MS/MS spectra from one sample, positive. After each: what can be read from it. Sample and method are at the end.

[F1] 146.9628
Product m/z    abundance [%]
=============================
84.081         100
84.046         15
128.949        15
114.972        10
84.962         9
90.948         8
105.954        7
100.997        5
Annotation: No annotation. Retention time: 0.2 min.

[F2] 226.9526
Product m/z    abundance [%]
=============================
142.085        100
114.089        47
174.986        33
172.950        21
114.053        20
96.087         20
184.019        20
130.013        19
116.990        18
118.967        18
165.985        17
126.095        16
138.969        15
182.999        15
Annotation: No confident match or formula. Retention time: 0.3 min.

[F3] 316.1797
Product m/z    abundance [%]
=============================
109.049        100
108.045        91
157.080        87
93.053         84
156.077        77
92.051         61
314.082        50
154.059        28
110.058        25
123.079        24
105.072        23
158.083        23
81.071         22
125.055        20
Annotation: Fragments with one fitting formula: 93.053 C3H9O3+, 81.071 C6H9+. Retention time: 2.4 min.

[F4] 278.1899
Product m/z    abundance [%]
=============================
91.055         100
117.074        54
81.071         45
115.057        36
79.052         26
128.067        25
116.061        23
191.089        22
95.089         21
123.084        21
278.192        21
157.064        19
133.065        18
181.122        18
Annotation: Tentative composition C20H24N+. Much of the strong signal is not assigned to this ion. Retention time: 2.5 min.

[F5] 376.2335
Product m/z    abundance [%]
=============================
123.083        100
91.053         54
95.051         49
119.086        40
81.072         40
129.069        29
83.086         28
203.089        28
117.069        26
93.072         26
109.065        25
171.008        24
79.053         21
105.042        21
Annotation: Tentative composition C18H34NO7+. This ion alone may not settle the call. Confidence 0.64. Retention time: 2.6 min.
Fragment ions: 79.053 C6H7+; 81.072 C6H9+; 83.086 C6H11+; 91.053 C7H7+; 93.072 C7H9+; 95.051 C6H7O+; 109.065 C7H9O+; 117.069 C9H9+; 119.086 C9H11+; 129.069 C10H9+

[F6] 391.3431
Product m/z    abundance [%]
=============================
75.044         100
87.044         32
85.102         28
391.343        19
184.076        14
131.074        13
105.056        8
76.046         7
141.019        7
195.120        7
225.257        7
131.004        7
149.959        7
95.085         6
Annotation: [M+H]+ of C22H46O5; a weak lead is 3-(3-hexadecoxy-2-hydroxypropoxy)propane-1,2-diol, CCCCCCCCCCCCCCCCOCC(O)COCC(O)CO or something close to it. Likely class: Glycerolipids. A better scan would help confirm this. Confidence 0.51. Retention time: 3.7 min.
Possible structures for C22H46O5 [M+H]+ (probability): 3-(3-hexadecoxy-2-hydroxypropoxy)propane-1,2-diol, CCCCCCCCCCCCCCCCOCC(O)COCC(O)CO (0.25); CC(C)CCCC(C)CCCC(C)CCCOCC(O)COCC(O)CO (0.17); something else (0.58)
Fragment ions: 75.044 C3H7O2+; 85.102 C6H13+; 87.044 C4H7O2+; 95.085 C7H11+; 105.056 C4H9O3+; 225.257 C16H33+; 391.343 precursor

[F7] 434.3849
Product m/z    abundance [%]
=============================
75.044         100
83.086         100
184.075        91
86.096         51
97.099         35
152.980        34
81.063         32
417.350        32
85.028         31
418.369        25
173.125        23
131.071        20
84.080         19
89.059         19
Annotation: Formula candidates: C24H52NO5+ (69% of fragment height). Fragments with one fitting formula: 89.059 C4H9O2+, 86.096 C5H12N+, 84.080 C5H10N+, 83.086 C6H11+, 75.044 C3H7O2+. Possible markers: 89.059 (polyethylene glycol unit), 84.080 (lysine or pipecolate immonium). Retention time: 3.8 min.

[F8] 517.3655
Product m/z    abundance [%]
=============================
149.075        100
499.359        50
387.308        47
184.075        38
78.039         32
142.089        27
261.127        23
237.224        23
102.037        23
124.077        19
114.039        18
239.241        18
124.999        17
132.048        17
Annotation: Formula candidates: C27H53N2O5S+ (85% of fragment height). Neutral losses: H2O to 499.359. Retention time: 3.8 min.

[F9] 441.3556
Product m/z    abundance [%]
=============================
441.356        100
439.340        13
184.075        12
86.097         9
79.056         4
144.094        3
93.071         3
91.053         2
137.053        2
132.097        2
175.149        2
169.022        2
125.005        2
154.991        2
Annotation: Fragments with one fitting formula: 93.071 C7H9+, 86.097 C5H12N+, 79.056 C6H7+. Retention time: 4.1 min.

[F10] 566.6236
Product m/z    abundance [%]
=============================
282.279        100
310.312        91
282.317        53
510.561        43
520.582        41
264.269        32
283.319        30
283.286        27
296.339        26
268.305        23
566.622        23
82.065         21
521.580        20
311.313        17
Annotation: Tentative composition C38H80NO+. Retention time: 6.7 min.

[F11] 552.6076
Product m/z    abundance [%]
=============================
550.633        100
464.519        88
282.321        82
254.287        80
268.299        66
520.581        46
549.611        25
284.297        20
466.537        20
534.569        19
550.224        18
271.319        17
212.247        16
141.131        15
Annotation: Ion formula C37H78NO+; adduct and structure open. A better scan would help confirm this. Retention time: 7.1 min.

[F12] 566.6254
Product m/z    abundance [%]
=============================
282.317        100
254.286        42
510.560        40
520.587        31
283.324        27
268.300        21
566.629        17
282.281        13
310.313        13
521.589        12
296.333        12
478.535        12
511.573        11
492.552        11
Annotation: Tentative composition C38H80NO+. Confidence 0.88. Retention time: 7.3 min.
Fragment ions: 254.286 C17H36N+; 268.300 C18H38N+; 282.317 C19H40N+; 296.333 C20H42N+; 478.535 C33H68N+ loss of C5H12O; 492.552 C34H70N+ loss of C4H10O; 510.560 C34H72NO+ loss of C4H8; 520.587 C36H74N+ loss of C2H6O; 566.629 precursor

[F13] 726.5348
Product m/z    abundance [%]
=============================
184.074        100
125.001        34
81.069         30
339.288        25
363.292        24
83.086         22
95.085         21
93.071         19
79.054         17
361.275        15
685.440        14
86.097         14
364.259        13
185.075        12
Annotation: Tentative composition C41H77NO7P+. A better scan would help confirm this. Confidence 0.60. Retention time: 7.5 min.
Fragment ions: 79.054 C6H7+; 81.069 C6H9+; 83.086 C6H11+; 86.097 C5H12N+; 93.071 C7H9+; 95.085 C7H11+; 339.288 C21H39O3+; 361.275 C23H37O3+; 363.292 C23H39O3+; 364.259 C18H39NO4P+

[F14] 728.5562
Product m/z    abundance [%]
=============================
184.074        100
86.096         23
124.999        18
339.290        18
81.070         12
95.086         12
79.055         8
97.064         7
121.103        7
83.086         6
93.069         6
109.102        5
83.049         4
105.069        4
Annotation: Tentative composition C41H79NO7P+. Likely class: Glycerophospholipids. Confidence 0.88. Retention time: 7.8 min.
Fragment ions: 79.055 C6H7+; 81.070 C6H9+; 83.049 C5H7O+; 83.086 C6H11+; 86.096 C5H12N+; 93.069 C7H9+; 95.086 C7H11+; 97.064 C6H9O+; 109.102 C8H13+; 121.103 C9H13+; 339.290 C21H39O3+

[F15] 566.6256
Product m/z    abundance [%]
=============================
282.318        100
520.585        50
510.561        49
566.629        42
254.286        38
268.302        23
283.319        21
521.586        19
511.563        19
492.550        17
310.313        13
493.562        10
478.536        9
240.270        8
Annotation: Tentative composition C38H80NO+. Confidence 0.88. Retention time: 7.9 min.
Fragment ions: 240.270 C16H34N+; 254.286 C17H36N+; 268.302 C18H38N+; 282.318 C19H40N+; 478.536 C33H68N+ loss of C5H12O; 492.550 C34H70N+ loss of C4H10O; 510.561 C34H72NO+ loss of C4H8; 520.585 C36H74N+ loss of C2H6O; 566.629 precursor

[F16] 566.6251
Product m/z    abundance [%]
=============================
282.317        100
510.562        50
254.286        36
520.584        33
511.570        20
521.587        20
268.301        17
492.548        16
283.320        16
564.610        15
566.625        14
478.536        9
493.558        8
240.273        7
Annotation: Tentative composition C38H80NO+. Confidence 0.88. Retention time: 8.5 min.
Fragment ions: 254.286 C17H36N+; 268.301 C18H38N+; 282.317 C19H40N+; 478.536 C33H68N+ loss of C5H12O; 492.548 C34H70N+ loss of C4H10O; 510.562 C34H72NO+ loss of C4H8; 520.584 C36H74N+ loss of C2H6O; 566.625 precursor

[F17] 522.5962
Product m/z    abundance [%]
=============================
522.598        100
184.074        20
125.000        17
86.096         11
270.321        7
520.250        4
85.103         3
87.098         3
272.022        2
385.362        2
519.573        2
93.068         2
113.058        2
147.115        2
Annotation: Fragments with one fitting formula: 86.096 C5H12N+, 85.103 C6H13+. Retention time: 8.8 min.

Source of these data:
Acquired on: maXis
Study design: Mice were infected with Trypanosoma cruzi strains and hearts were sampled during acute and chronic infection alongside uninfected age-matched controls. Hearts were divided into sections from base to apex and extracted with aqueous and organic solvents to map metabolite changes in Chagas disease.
Run details: run type: pooled QC
Project: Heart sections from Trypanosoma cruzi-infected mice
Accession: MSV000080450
